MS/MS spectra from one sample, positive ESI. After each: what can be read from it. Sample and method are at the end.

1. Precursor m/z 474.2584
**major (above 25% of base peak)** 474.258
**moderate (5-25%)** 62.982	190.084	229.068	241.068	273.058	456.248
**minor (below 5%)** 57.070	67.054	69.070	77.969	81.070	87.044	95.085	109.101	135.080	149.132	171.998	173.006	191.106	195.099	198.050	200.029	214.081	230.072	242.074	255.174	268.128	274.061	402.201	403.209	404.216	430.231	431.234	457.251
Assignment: Losses from the precursor: H2O to 456.248. Small ions: 135.080 C9H11O+, 87.044 C4H7O2+, 81.070 C6H9+. Retention 8.4 min.

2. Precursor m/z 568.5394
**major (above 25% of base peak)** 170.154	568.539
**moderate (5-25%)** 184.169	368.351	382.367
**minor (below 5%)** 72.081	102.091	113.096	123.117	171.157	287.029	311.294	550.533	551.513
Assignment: Formula candidates: C34H70N3O3+, score 0.89. If right, neutral C34H69N3O3, [M+H]+. Assuming C34H70N3O3+: fragment formulas: 382.367 C24H48NO2+, 368.351 C23H46NO2+, 311.294 C20H39O2+, 184.169 C11H22NO+, 170.154 C10H20NO+, 123.117 C9H15+, 113.096 C7H13O+. Retention 8.4 min.

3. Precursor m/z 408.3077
**major (above 25% of base peak)** 81.018 [CH5O4+]	94.026 [C3H5NNaO+]	154.050	250.177 [C13H25NNaO2+]
**moderate (5-25%)** 57.070 [C4H9+]	69.070 [C5H9+]	83.085 [C6H11+]	95.085 [C7H11+]	108.042 [C4H7NNaO+]	113.008	122.057 [C5H9NNaO+]	136.073 [C6H11NNaO+]	150.089 [C7H13NNaO+]	155.053	164.104 [C8H15NNaO+]	178.120 [C9H17NNaO+]	192.136 [C10H19NNaO+]	206.151 [C11H21NNaO+]	210.112	211.115	221.175 [C11H25O4+]	236.162 [C12H23NNaO2+]	248.162 [C13H23NNaO2+]	251.180	266.173 [C13H25NNaO3+]	284.177
**minor (below 5%)** 81.070 [C6H9+]	107.085	109.101	123.116	168.066	173.096 [C12H13O+]	220.167 [C12H23NNaO+]	267.174	284.266	391.301
Assignment: Best ion formula, uncertain: C22H43NNaO4+. Estimated probability 0.55. Retention 8.4 min.

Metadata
Acquired on: Q Exactive
Run type: medium control
Time: 3 weeks
Extract: ethyl acetate
Material: fungal culture extract
Method: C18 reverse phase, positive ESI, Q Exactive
Data set: Chemical and Genetic Fungal Diversity
Accession: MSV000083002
